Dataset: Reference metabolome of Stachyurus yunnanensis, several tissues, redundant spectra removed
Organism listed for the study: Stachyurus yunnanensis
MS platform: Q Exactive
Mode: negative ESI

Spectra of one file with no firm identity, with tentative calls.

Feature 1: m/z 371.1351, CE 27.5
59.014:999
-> C17H23O9-; most likely C17H24O9 as [M-H]-. No structure assigned.
Peaks: 59.014 C2H3O2-

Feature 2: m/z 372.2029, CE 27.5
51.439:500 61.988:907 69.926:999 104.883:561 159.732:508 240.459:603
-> Ion formula probably C18H30NO7-. Some main peaks are unassigned, so the spectrum may be mixed.

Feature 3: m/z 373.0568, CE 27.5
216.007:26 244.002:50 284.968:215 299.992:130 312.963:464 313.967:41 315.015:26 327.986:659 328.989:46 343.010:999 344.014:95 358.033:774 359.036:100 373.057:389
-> [M-H]- of C18H14O9; a weak lead is COc1cc2c(=O)oc3c(OC)c(OC)c(O)c4c(=O)oc(c1OC)c2c34 or something close to it.
Peaks: 358.033 C17H10O9-• | 373.057 precursor
Candidates for C18H14O9 [M-H]-, with the chance of each: COc1cc2c(=O)oc3c(OC)c(OC)c(O)c4c(=O)oc(c1OC)c2c34, p=0.07 | COc1c(OC)c2oc(=O)c3cc(O)c(OC)c4oc(=O)c(c1OC)c2c43 (in silico), p=0.03 | other, p=0.90

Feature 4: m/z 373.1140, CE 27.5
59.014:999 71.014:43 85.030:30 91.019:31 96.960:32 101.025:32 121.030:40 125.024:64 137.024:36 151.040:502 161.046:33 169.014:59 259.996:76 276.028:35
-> [M+CH3COO]- of C14H18O8; a weak lead is COC(=O)c1ccccc1OC1OC(CO)C(O)C(O)C1O or something close to it.
Peaks: 59.014 C2H3O2- | 71.014 C3H3O2- | 121.030 C7H5O2- | 125.024 C6H5O3- | 151.040 C8H7O3- | 169.014 C7H5O5-
Candidates for C14H18O8 [M+CH3COO]-, with the chance of each: COC(=O)c1ccccc1OC1OC(CO)C(O)C(O)C1O, p=0.51 | other, p=0.49

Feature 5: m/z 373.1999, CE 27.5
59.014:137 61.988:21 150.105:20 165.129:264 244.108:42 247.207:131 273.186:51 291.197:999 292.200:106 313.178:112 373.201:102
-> Low-mass fragments fit 165.129 C11H17O-, 59.014 C2H3O2-. Formula: undetermined. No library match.

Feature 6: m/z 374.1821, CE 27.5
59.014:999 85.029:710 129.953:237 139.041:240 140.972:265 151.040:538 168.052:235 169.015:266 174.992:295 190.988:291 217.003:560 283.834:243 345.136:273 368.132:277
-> Ion formula probably C17H28NO8-.

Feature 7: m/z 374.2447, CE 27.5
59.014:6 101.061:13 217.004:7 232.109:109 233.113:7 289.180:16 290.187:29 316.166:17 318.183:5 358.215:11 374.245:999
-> Tentatively CC(C)(C)C(=O)Nc1cc(NC(=O)C(C)(C)C)cc(NC(=O)C(C)(C)C)c1 (C21H33N3O3, [M-H]-). Likely class: Benzene and substituted derivatives.
Peaks: 59.014 C2H3O2- | 101.061 C5H9O2- | 232.109 C12H14N3O2- | 289.180 C18H25O3- loss of C3H7N3 | 290.187 C16H24N3O2- loss of C5H8O | 318.183 C17H24N3O3- loss of C4H8 | 358.215 C20H28N3O3- loss of CH4 | 374.245 precursor
Candidates for C21H33N3O3 [M-H]-, with the chance of each: CC(C)(C)C(=O)Nc1cc(NC(=O)C(C)(C)C)cc(NC(=O)C(C)(C)C)c1, p=0.65 | CC(C)(C)C(=O)Nc1ccc(NC(=O)C(C)(C)C)c(NC(=O)C(C)(C)C)c1, p=0.03 | other, p=0.32

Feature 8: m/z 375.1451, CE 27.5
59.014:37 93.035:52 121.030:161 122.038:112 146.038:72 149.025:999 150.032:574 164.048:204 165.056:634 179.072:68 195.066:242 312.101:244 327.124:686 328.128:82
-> Tentatively COc1cc(C(O)C(CO)Oc2ccc(C=CCO)cc2OC)ccc1O (C20H24O7, [M-H]-).
Peaks: 93.035 C6H5O- | 121.030 C7H5O2- | 122.038 C7H6O2-• | 149.025 C8H5O3- | 150.032 C8H6O3-• | 164.048 C9H8O3-• | 165.056 C9H9O3- | 179.072 C10H11O3- | 195.066 C10H11O4- | 312.101 C18H16O5-• | 327.124 C19H19O5- loss of CH4O2
Candidates for C20H24O7 [M-H]-, with the chance of each: COc1cc(C(O)C(CO)Oc2ccc(C=CCO)cc2OC)ccc1O, p=0.52 | COc1cc(C=CCO)ccc1Oc1ccc(C(O)C(O)CO)cc1OC, p=0.05 | COc1cc(C(O)C(CO)Oc2cccc(OC)c2C=CCO)ccc1O, p=0.05 | other, p=0.38
